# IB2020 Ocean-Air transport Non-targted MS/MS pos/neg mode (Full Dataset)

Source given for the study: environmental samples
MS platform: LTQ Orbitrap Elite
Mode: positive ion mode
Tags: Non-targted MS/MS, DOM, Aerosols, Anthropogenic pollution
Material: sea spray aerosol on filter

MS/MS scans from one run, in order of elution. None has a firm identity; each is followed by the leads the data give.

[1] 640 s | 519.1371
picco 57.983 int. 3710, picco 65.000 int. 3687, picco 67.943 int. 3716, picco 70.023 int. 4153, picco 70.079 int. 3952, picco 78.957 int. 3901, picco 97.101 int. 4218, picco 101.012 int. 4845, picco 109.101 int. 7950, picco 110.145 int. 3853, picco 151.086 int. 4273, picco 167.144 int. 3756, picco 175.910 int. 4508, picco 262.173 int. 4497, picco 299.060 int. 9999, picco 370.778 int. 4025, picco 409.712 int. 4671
Likely siloxane background ion. A better scan would help confirm this. Estimated probability 0.93.

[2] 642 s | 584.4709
picco 57.070 int. 204, picco 71.086 int. 623 = C5H11+, picco 85.101 int. 412 = C6H13+, picco 87.044 int. 461 = C4H7O2+, picco 89.059 int. 9120 = C4H9O2+, picco 95.085 int. 186, picco 97.101 int. 321, picco 107.070 int. 943 = C4H11O3+, picco 110.045 int. 200, picco 117.091 int. 349, picco 125.874 int. 191, picco 130.086 int. 316, picco 131.070 int. 233, picco 133.085 int. 9999 = C6H13O3+, picco 147.117 int. 190, picco 151.096 int. 299, picco 177.111 int. 2888 = C8H17O4+, picco 214.179 int. 221, picco 225.255 int. 189, picco 283.174 int. 344, picco 327.201 int. 200, picco 371.224 int. 722
Tentatively CCCCCCCCCCCCCCOCCOCCOCCOCCOCCOCCOCCOCCO or a related isomer (C30H62O9, [M+NH4]+). Likely class: Organooxygen compounds. Estimated probability 0.58.
Chance of each structure for C30H62O9 [M+NH4]+: 0.58 CCCCCCCCCCCCCCOCCOCCOCCOCCOCCOCCOCCOCCO; 0.42 something else

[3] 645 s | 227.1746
picco 83.085 int. 121, picco 100.112 int. 6210 = C6H14N+ (C6H9NO2 lost), picco 117.138 int. 160, picco 209.164 int. 4218 = C12H21N2O+ (H2O lost), picco 227.175 int. 9999 = precursor
Tentatively 1,8-diazacyclotetradecane-2,7-dione, O=C1CCCCC(=O)NCCCCCCN1 (C12H22N2O2, [M+H]+). Estimated probability 0.65.
Chance of each structure for C12H22N2O2 [M+H]+: 0.65 1,8-diazacyclotetradecane-2,7-dione, O=C1CCCCC(=O)NCCCCCCN1; 0.35 something else

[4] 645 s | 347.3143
picco 57.070 int. 2417 = C4H9+, picco 69.070 int. 3554 = C5H9+, picco 73.900 int. 2336, picco 75.886 int. 2391, picco 89.059 int. 9982, picco 95.085 int. 4685 = C7H11+, picco 97.101 int. 3858 = C7H13+, picco 109.101 int. 6344 = C8H13+, picco 121.100 int. 3943 = C9H13+, picco 123.062 int. 2707, picco 123.116 int. 7283 = C9H15+, picco 139.111 int. 3495 = C9H15O+, picco 151.147 int. 2408 = C11H19+ (C9H24O4 lost), picco 155.820 int. 2508, picco 163.147 int. 5576 = C12H19+ (C8H24O4 lost), picco 186.774 int. 2393, picco 189.126 int. 2456, picco 235.169 int. 2343, picco 329.245 int. 2692, picco 329.282 int. 5502, picco 331.987 int. 2561, picco 347.313 int. 9999 = precursor
Ion formula probably C20H43O4+. Estimated probability 0.57.
Chance of each structure for C20H42O4 [M+H]+: 0.07 icosane-1,2,3,4-tetrol, CCCCCCCCCCCCCCCCC(O)C(O)C(O)CO; 0.06 3-(hydroxymethyl)-7,11,15-trimethylhexadecane-1,2,4-triol, CC(C)CCCC(C)CCCC(C)CCC(O)C(CO)C(O)CO; 0.04 5-butylperoxyperoxyhexadecane, CCCCCCCCCCCC(CCCC)OOOOCCCC; 0.83 something else

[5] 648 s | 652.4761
picco 95.085 int. 611 = C7H11+, picco 111.080 int. 721 = C7H11O+, picco 113.096 int. 532 = C7H13O+, picco 135.116 int. 687 = C10H15+, picco 142.086 int. 1125 = C7H12NO2+, picco 147.116 int. 831 = C11H15+, picco 156.101 int. 9999 = C8H14NO2+, picco 158.080 int. 672 = C7H12NO3+, picco 175.110 int. 602 = C12H15O+, picco 192.138 int. 1306 = C12H18NO+, picco 210.148 int. 590 = C12H20NO2+, picco 241.157 int. 576 = C17H21O+, picco 258.184 int. 1952 = C17H24NO+, picco 276.194 int. 1130 = C17H26NO2+, picco 456.308 int. 956, picco 474.319 int. 970, picco 486.355 int. 790, picco 512.370 int. 806, picco 562.423 int. 467 = C37H56NO3+ (H10O5 lost), picco 580.435 int. 891 = C37H58NO4+ (H8O4 lost), picco 598.443 int. 958 = C37H60NO5+ (3 H2O lost), picco 616.452 int. 486
Ion formula probably C37H66NO8+. Estimated probability 0.81.

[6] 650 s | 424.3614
picco 57.070 int. 754 = C4H9+, picco 71.085 int. 1643 = C5H11+, picco 85.101 int. 1537 = C6H13+, picco 89.059 int. 9999, picco 95.085 int. 239, picco 97.101 int. 435 = C7H13+, picco 99.116 int. 302, picco 107.070 int. 923 = C4H11O3+, picco 109.100 int. 331, picco 111.116 int. 272, picco 113.132 int. 248, picco 117.090 int. 253, picco 130.086 int. 270, picco 133.085 int. 8559, picco 151.096 int. 1112 = C6H15O4+, picco 169.195 int. 296, picco 177.111 int. 1709, picco 195.122 int. 676 = C8H19O5+, picco 218.060 int. 292, picco 239.148 int. 2715 = C10H23O6+ (C12H27N lost), picco 257.247 int. 329, picco 407.336 int. 507 = C22H47O6+ (NH3 lost)
Likely Laureth-5, CCCCCCCCCCCCOCCOCCOCCOCCOCCO or a close isomer (C22H46O6, [M+NH4]+). Likely class: Organooxygen compounds. Estimated probability 0.80.
Chance of each structure for C22H46O6 [M+NH4]+: 0.80 Laureth-5, CCCCCCCCCCCCOCCOCCOCCOCCOCCO; 0.20 something else

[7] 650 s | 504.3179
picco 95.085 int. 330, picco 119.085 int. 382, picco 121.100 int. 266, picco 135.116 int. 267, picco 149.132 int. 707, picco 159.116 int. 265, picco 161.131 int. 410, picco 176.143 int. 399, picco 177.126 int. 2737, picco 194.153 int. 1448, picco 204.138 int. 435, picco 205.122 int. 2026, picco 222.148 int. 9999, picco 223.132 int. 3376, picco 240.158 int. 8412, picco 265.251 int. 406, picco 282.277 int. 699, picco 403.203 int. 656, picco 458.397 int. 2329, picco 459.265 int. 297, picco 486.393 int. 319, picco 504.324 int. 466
Likely siloxane background ion. A better scan would help confirm this. Estimated probability 0.93.

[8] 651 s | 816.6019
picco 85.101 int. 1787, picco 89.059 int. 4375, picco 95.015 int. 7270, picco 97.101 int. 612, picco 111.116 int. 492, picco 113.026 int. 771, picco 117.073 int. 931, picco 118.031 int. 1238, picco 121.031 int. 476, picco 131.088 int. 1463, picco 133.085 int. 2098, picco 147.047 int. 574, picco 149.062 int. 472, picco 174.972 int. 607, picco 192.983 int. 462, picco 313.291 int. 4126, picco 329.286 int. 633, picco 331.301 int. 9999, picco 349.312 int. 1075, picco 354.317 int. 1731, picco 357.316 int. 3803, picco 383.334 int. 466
Ion formula probably C41H86NO14+. The call may need more than this one scan.

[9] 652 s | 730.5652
picco 57.070 int. 591 = C4H9+, picco 69.070 int. 452 = C5H9+, picco 71.085 int. 1705 = C5H11+, picco 73.065 int. 570 = C4H9O+, picco 83.085 int. 296, picco 85.101 int. 1839 = C6H13+, picco 87.043 int. 1280 = C4H7O2+, picco 89.059 int. 9999 = C4H9O2+, picco 93.070 int. 290, picco 97.101 int. 701 = C7H13+, picco 107.070 int. 825 = C4H11O3+, picco 109.101 int. 364, picco 111.116 int. 315, picco 115.076 int. 299, picco 117.090 int. 1203 = C6H13O2+, picco 130.086 int. 598, picco 131.070 int. 506 = C6H11O3+, picco 133.085 int. 7714 = C6H13O3+, picco 149.117 int. 402 = C7H17O3+, picco 164.083 int. 315, picco 177.111 int. 2300 = C8H17O4+, picco 537.472 int. 272
Tentatively CCCCCCCCCCCCCCCOCCOCCOCCOCCOCCOCCOCCOCCOCCOCCOCCO or a related isomer (C37H76O12, [M+NH4]+). Estimated probability 0.52.
Chance of each structure for C37H76O12 [M+NH4]+: 0.52 CCCCCCCCCCCCCCCOCCOCCOCCOCCOCCOCCOCCOCCOCCOCCOCCO; 0.48 something else

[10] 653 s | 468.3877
picco 57.069 int. 700 = C4H9+, picco 71.085 int. 1532 = C5H11+, picco 73.064 int. 365, picco 85.101 int. 1792 = C6H13+, picco 87.043 int. 214, picco 89.059 int. 9999, picco 97.100 int. 366, picco 99.116 int. 383, picco 107.070 int. 846 = C4H11O3+, picco 111.116 int. 324, picco 113.132 int. 280, picco 117.090 int. 343, picco 130.086 int. 545, picco 133.085 int. 8754, picco 151.095 int. 384, picco 169.193 int. 216, picco 177.111 int. 2663, picco 195.122 int. 494 = C8H19O5+, picco 239.148 int. 594 = C10H23O6+, picco 257.246 int. 437 = C16H33O2+, picco 283.173 int. 1609 = C12H27O7+ (C12H27N lost), picco 451.363 int. 218
Ion C24H54NO7+, likely [M+NH4]+ of C24H50O7; structure open. Likely class: Organooxygen compounds. Estimated probability 0.81.
Chance of each structure for C24H50O7 [M+NH4]+: 0.38 Hexaethylene glycol monododecyl ether, CCCCCCCCCCCCOCCOCCOCCOCCOCCOCCO; 0.05 CCCCCCCCCCC(C)OCCOCCOCCOCCOCCOCCO (in silico); 0.57 something else

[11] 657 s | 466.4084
picco 57.070 int. 531 = C4H9+, picco 71.085 int. 1433 = C5H11+, picco 83.085 int. 394, picco 85.101 int. 1612 = C6H13+, picco 87.044 int. 542 = C4H7O2+, picco 89.059 int. 9999, picco 97.101 int. 399, picco 99.116 int. 444 = C7H15+, picco 107.070 int. 835 = C4H11O3+, picco 111.116 int. 532 = C8H15+, picco 112.111 int. 521, picco 127.122 int. 346, picco 130.086 int. 518, picco 133.085 int. 8861, picco 151.096 int. 900 = C6H15O4+, picco 176.816 int. 244, picco 177.111 int. 1882, picco 195.121 int. 906 = C8H19O5+, picco 228.158 int. 405 = C12H22NO3+, picco 239.148 int. 3266 = C10H23O6+, picco 448.313 int. 248, picco 449.379 int. 441
Tentatively CCCCCCCCCCCCCCCOCCOCCOCCOCCOCCO or a related isomer (C25H52O6, [M+NH4]+). Likely class: Organooxygen compounds. Estimated probability 0.51.
Chance of each structure for C25H52O6 [M+NH4]+: 0.51 CCCCCCCCCCCCCCCOCCOCCOCCOCCOCCO; 0.49 something else

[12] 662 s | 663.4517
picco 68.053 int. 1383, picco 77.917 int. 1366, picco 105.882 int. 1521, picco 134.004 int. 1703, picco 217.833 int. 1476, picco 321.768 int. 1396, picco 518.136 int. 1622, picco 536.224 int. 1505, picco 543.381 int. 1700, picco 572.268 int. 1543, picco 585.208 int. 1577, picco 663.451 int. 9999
The ion is C42H64O4P+. A better scan would help confirm this.

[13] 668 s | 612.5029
picco 57.071 int. 514 = C4H9+, picco 71.086 int. 1330 = C5H11+, picco 83.085 int. 463 = C6H11+, picco 85.101 int. 1771 = C6H13+, picco 87.044 int. 796 = C4H7O2+, picco 89.059 int. 9999, picco 97.101 int. 908 = C7H13+, picco 99.117 int. 583 = C7H15+, picco 107.070 int. 1127 = C4H11O3+, picco 109.101 int. 420 = C8H13+, picco 111.117 int. 731 = C8H15+, picco 113.876 int. 433, picco 117.091 int. 712 = C6H13O2+, picco 130.087 int. 673, picco 133.085 int. 9662, picco 177.111 int. 2639, picco 272.227 int. 419, picco 283.175 int. 620, picco 330.650 int. 458, picco 471.531 int. 451, picco 481.341 int. 423, picco 610.425 int. 413
Tentatively CCCCCCCCCCCCCCCCOCCOCCOCCOCCOCCOCCOCCOCCO or a related isomer (C32H66O9, [M+NH4]+). Estimated probability 0.68.
Chance of each structure for C32H66O9 [M+NH4]+: 0.68 CCCCCCCCCCCCCCCCOCCOCCOCCOCCOCCOCCOCCOCCO; 0.32 something else

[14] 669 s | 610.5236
picco 64.084 int. 151, picco 77.015 int. 114, picco 87.043 int. 254, picco 89.059 int. 7900, picco 97.101 int. 134, picco 107.070 int. 826 = C4H11O3+, picco 111.116 int. 256, picco 130.086 int. 400, picco 133.085 int. 9999, picco 141.155 int. 125, picco 151.096 int. 463 = C6H15O4+, picco 177.112 int. 3222, picco 195.122 int. 898 = C8H19O5+, picco 221.139 int. 264, picco 239.148 int. 1050 = C10H23O6+, picco 283.174 int. 6713 = C12H27O7+, picco 283.265 int. 295, picco 300.000 int. 133, picco 311.296 int. 375, picco 513.763 int. 138, picco 542.878 int. 130, picco 563.196 int. 123
Ion formula probably C33H72NO8+. Estimated probability 0.53.

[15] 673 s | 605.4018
picco 95.085 int. 343 = C7H11+, picco 109.101 int. 141, picco 131.070 int. 211 = C6H11O3+, picco 153.052 int. 679 = C6H10NaO3+, picco 159.101 int. 280 = C8H15O3+, picco 181.083 int. 945 = C8H14NaO3+, picco 239.236 int. 220 = C16H31O+, picco 275.161 int. 242 = C15H24NaO3+, picco 308.293 int. 176, picco 324.287 int. 177, picco 327.179 int. 496 = C17H27O6+, picco 341.314 int. 129, picco 349.161 int. 3733 = C17H26NaO6+, picco 350.163 int. 269, picco 425.324 int. 999 = C25H45O5+ (C8H13NaO3 lost), picco 447.306 int. 3076 = C25H44NaO5+ (C8H14O3 lost), picco 448.309 int. 378, picco 453.356 int. 1484 = C27H49O5+ (C6H9NaO3 lost), picco 454.362 int. 218, picco 475.338 int. 4907 = C27H48NaO5+ (C6H10O3 lost), picco 476.341 int. 550, picco 605.399 int. 9999 = precursor
Ion formula probably C33H58NaO8+.
